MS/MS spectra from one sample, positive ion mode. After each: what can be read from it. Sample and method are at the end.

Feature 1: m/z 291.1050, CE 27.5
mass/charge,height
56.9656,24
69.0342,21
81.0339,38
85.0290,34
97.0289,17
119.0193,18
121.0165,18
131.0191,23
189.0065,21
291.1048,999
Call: By mass alone: 97.0289 C5H5O2+, 85.0290 C4H5O2+, 81.0339 C5H5O+. No confident formula. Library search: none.

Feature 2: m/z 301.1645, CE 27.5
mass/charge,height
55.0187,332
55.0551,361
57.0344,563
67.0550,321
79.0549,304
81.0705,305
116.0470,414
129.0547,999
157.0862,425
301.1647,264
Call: Ion C15H25O6+, likely [M+H]+ of C15H24O6; structure open. (p = 0.83).
Possible structures for C15H24O6 [M+H]+ (probability): bis(oxiran-2-ylmethyl) nonanedioate, O=C(CCCCCCCC(=O)OCC1CO1)OCC1CO1 0.49 | 2-[[2,3-bis(oxiran-2-ylmethoxy)cyclohexyl]oxymethyl]oxirane, C1CC(OCC2CO2)C(OCC2CO2)C(OCC2CO2)C1 0.05 | other 0.46
Annotated peaks: 55.0187: C3H3O+ | 55.0551: C4H7+ | 57.0344: C3H5O+ | 67.0550: C5H7+ | 79.0549: C6H7+ | 81.0705: C6H9+ | 129.0547: C6H9O3+ (C9H16O3 lost) | 157.0862: C8H13O3+ (C7H12O3 lost) | 301.1647: precursor

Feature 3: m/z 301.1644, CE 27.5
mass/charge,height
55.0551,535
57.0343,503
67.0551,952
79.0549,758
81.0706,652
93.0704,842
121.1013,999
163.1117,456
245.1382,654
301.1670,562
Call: Mass differences fit C6H12O6 to 121.1013. By mass alone: 163.1117 C11H15O+, 121.1013 C9H13+, 93.0704 C7H9+. No confident formula. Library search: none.

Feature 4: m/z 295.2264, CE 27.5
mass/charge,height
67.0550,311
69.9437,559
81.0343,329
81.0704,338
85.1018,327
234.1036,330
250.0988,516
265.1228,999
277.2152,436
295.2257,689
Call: The ion is C18H31O3+. (p = 0.98).
Annotated peaks: 67.0550: C5H7+ | 81.0343: C5H5O+ | 81.0704: C6H9+ | 85.1018: C6H13+ | 295.2257: precursor

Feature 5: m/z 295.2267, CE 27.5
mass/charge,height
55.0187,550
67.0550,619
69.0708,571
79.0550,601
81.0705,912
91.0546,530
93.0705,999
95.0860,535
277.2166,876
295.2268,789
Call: Mass differences fit H2O to 277.2166. By mass alone: 95.0860 C7H11+, 93.0705 C7H9+, 91.0546 C7H7+. No confident formula. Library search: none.

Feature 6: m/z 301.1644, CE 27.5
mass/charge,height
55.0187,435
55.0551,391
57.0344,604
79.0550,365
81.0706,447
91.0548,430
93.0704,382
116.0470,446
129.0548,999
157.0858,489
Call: Ion C15H25O6+, likely [M+H]+ of C15H24O6; structure open. (p = 0.82).
Possible structures for C15H24O6 [M+H]+ (probability): bis(oxiran-2-ylmethyl) nonanedioate, O=C(CCCCCCCC(=O)OCC1CO1)OCC1CO1 0.49 | 2-[[2,3-bis(oxiran-2-ylmethoxy)cyclohexyl]oxymethyl]oxirane, C1CC(OCC2CO2)C(OCC2CO2)C(OCC2CO2)C1 0.05 | other 0.46
Annotated peaks: 55.0187: C3H3O+ | 55.0551: C4H7+ | 57.0344: C3H5O+ | 79.0550: C6H7+ | 81.0706: C6H9+ | 91.0548: C7H7+ | 93.0704: C7H9+ | 129.0548: C6H9O3+ (C9H16O3 lost) | 157.0858: C8H13O3+ (C7H12O3 lost)

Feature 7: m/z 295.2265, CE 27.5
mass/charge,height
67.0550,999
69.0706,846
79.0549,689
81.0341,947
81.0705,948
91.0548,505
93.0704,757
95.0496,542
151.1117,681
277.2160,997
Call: Tentatively the lipid FA 18:3;O (C18H30O3, [M+H]+). (p = 0.54).
Annotated peaks: 67.0550: C5H7+ | 69.0706: C5H9+ | 79.0549: C6H7+ | 81.0341: C5H5O+ | 81.0705: C6H9+ | 91.0548: C7H7+ | 93.0704: C7H9+ | 95.0496: C6H7O+ | 151.1117: C10H15O+ (C8H16O2 lost) | 277.2160: C18H29O2+ (H2O lost)

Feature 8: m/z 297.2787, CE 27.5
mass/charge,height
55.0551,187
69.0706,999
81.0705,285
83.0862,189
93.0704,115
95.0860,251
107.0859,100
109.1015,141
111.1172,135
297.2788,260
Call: Ion C19H37O2+, likely [M+H]+ of C19H36O2; structure open. (p = 0.74).
Annotated peaks: 55.0551: C4H7+ | 69.0706: C5H9+ | 81.0705: C6H9+ | 83.0862: C6H11+ | 93.0704: C7H9+ | 95.0860: C7H11+ | 107.0859: C8H11+ (C11H26O2 lost) | 109.1015: C8H13+ (C11H24O2 lost) | 111.1172: C8H15+ (C11H22O2 lost) | 297.2788: precursor

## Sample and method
Species named by the depositors: Triadica sebifera
MS platform: Q Exactive
Project: Reference metabolome of Triadica sebifera, several tissues, redundant spectra removed
